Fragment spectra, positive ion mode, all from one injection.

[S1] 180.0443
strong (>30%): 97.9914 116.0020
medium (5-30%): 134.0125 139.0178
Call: Reads as calcium adduct ion (CaC6H10N3O+). Eluted at 380 s.

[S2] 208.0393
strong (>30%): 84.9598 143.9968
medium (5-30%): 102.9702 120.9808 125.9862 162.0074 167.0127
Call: Reads as calcium adduct ion (CaC7H10N3O2+). Eluted at 381 s.

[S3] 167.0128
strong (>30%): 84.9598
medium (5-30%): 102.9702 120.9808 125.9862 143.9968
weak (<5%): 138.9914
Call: Reads as inorganic or metal-containing ion. Eluted at 382 s.

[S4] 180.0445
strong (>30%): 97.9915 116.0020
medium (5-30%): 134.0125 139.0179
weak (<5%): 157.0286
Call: Reads as calcium adduct ion (CaC6H10N3O+). Eluted at 386 s.

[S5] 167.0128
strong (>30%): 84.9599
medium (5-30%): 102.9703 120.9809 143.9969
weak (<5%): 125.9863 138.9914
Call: Reads as inorganic or metal-containing ion. Eluted at 388 s.

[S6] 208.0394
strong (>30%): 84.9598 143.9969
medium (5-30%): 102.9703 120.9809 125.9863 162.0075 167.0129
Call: Reads as calcium adduct ion (CaC7H10N3O2+). Eluted at 389 s.

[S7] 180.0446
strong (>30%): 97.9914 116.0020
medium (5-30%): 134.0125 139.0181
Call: Reads as calcium adduct ion (CaC6H10N3O+). Eluted at 392 s.

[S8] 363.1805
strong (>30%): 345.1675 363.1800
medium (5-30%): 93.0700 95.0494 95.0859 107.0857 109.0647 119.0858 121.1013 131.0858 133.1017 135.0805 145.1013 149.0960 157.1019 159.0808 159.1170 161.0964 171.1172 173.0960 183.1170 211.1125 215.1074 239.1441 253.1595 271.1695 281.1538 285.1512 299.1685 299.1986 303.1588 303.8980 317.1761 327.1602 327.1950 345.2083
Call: C20H27O6+; most likely C20H26O6 as [M+H]+. No structure assigned. Eluted at 393 s.
Peak assignments: 93.0700 C7H9+; 95.0494 C6H7O+; 95.0859 C7H11+; 107.0857 C8H11+; 109.0647 C7H9O+; 119.0858 C9H11+; 121.1013 C9H13+; 131.0858 C10H11+; 133.1017 C10H13+; 135.0805 C9H11O+; 145.1013 C11H13+; 149.0960 C10H13O+; 157.1019 C12H13+; 159.0808 C11H11O+; 159.1170 C12H15+; 161.0964 C11H13O+; 171.1172 C13H15+; 173.0960 C12H13O+; 183.1170 C14H15+; 211.1125 C15H15O+; 215.1074 C14H15O2+; 239.1441 C17H19O+; 253.1595 C18H21O+; 271.1695 C18H23O2+; 281.1538 C19H21O2+; 303.1588 C18H23O4+; 363.1800 C20H27O6+ (precursor)

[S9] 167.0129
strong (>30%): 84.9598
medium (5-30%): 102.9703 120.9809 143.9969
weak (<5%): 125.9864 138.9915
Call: Reads as inorganic or metal-containing ion. Eluted at 393 s.

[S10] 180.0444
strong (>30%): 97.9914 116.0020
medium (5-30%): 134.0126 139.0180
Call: Reads as calcium adduct ion (CaC6H10N3O+). Eluted at 398 s.

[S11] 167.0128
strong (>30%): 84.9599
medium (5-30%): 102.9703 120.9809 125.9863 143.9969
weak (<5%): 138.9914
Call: Reads as inorganic or metal-containing ion. Eluted at 399 s.

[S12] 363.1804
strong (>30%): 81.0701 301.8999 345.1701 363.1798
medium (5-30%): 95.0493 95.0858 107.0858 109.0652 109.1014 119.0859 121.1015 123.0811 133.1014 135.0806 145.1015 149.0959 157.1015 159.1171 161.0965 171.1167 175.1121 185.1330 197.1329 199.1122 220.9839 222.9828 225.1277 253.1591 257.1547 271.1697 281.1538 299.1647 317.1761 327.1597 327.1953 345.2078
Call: C20H27O6+; most likely C20H26O6 as [M+H]+. No structure assigned. Eluted at 399 s.
Peak assignments: 81.0701 C6H9+; 95.0493 C6H7O+; 95.0858 C7H11+; 107.0858 C8H11+; 109.0652 C7H9O+; 109.1014 C8H13+; 119.0859 C9H11+; 121.1015 C9H13+; 123.0811 C8H11O+; 133.1014 C10H13+; 135.0806 C9H11O+; 145.1015 C11H13+; 149.0959 C10H13O+; 157.1015 C12H13+; 159.1171 C12H15+; 161.0965 C11H13O+; 171.1167 C13H15+; 175.1121 C12H15O+; 185.1330 C14H17+; 197.1329 C15H17+; 199.1122 C14H15O+; 225.1277 C16H17O+; 253.1591 C18H21O+; 271.1697 C18H23O2+; 281.1538 C19H21O2+; 299.1647 C19H23O3+; 327.1597 C20H23O4+; 345.1701 C20H25O5+; 363.1798 C20H27O6+ (precursor)

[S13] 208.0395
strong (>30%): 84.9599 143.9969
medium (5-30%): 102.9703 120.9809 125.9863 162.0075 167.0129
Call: Reads as calcium adduct ion (CaC7H10N3O2+). Eluted at 401 s.

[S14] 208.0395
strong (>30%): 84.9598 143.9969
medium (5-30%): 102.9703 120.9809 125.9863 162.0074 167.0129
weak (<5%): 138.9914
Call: Reads as calcium adduct ion (CaC7H10N3O2+). Eluted at 406 s.

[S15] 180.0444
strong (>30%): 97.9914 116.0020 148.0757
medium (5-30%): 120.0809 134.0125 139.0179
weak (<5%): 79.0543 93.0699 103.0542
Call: Reads as calcium adduct ion (CaC6H10N3O+). Eluted at 410 s.

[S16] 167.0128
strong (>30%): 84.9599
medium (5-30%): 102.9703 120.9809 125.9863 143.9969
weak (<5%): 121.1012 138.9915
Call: Reads as inorganic or metal-containing ion. Eluted at 411 s.

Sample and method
Source given for the study: environmental samples
MS platform: Q Exactive
Method: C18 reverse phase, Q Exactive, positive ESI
Extract: solid phase extraction (PPL), methanol
Material: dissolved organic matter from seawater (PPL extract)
Data set: Lab ETNP 2017 and 2018
